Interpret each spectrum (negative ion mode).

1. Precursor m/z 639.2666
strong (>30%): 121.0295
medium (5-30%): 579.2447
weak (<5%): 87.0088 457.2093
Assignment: Ion formula probably C31H43O14-. Class: Prenol lipids. (p = 0.87). CE 27.5.
Peaks:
- 579.2447: C29H39O12- (loss of C2H4O2)
- 121.0295: C7H5O2-

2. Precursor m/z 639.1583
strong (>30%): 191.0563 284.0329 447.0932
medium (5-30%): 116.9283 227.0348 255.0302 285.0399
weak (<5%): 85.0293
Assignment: Tentative formulas, best first: C28H31O17- (87% of fragment height). Top candidate: [M-H]- of C28H32O17. Assuming C28H31O17-: fragment formulas: 447.0932 C21H19O11-, 285.0399 C15H9O6-, 227.0348 C13H7O4-, 191.0563 C7H11O6-. CE 27.5.

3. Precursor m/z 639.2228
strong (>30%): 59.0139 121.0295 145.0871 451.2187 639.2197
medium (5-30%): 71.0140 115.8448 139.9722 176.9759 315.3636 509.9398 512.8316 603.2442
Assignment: Fragments with one fitting formula: 145.0871 C7H13O3-, 71.0140 C3H3O2-, 59.0139 C2H3O2-. CE 27.5.

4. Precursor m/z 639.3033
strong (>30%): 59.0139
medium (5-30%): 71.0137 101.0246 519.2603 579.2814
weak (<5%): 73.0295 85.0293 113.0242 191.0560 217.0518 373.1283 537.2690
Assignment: Ion formula probably C32H47O13-. (p = 0.58). CE 27.5.
Peaks:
- 579.2814: C30H43O11- (loss of C2H4O2)
- 519.2603: C28H39O9-
- 113.0242: C5H5O3-
- 101.0246: C4H5O3-
- 73.0295: C3H5O2-
- 71.0137: C3H3O2-
- 59.0139: C2H3O2-

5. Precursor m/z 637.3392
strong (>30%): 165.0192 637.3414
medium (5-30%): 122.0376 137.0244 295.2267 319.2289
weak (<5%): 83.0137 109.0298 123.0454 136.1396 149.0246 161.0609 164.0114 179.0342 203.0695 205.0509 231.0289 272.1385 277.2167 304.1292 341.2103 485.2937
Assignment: Fragments with one fitting formula: 165.0192 C8H5O4-, 123.0454 C7H7O2-, 109.0298 C6H5O2-, 83.0137 C4H3O2-. CE 27.5.

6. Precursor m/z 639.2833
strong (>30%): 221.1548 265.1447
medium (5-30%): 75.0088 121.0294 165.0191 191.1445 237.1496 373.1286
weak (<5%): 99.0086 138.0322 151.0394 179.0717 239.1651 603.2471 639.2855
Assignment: Fragments with one fitting formula: 165.0191 C8H5O4-, 75.0088 C2H3O3-. CE 27.5.

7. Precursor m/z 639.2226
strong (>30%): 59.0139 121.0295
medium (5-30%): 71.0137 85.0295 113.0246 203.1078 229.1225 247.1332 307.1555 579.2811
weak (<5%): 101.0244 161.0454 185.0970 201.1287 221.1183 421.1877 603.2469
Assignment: Fragments with one fitting formula: 113.0246 C5H5O3-, 85.0295 C4H5O2-, 71.0137 C3H3O2-, 59.0139 C2H3O2-. Possible markers: 113.0246 (hexuronic acid or hexose fragment). Tentative formulas, best first: C37H35O10- (85% of fragment height). CE 27.5.

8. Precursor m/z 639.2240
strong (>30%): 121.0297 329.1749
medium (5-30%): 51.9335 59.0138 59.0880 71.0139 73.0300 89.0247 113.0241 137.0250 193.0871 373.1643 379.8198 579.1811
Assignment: Fragments with one fitting formula: 113.0241 C5H5O3-, 89.0247 C3H5O3-, 73.0300 C3H5O2-, 71.0139 C3H3O2-, 59.0138 C2H3O2-. CE 27.5.

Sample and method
Study organism: Taxus wallichiana var. chinensis
Mass spectrometer: Q Exactive
Study: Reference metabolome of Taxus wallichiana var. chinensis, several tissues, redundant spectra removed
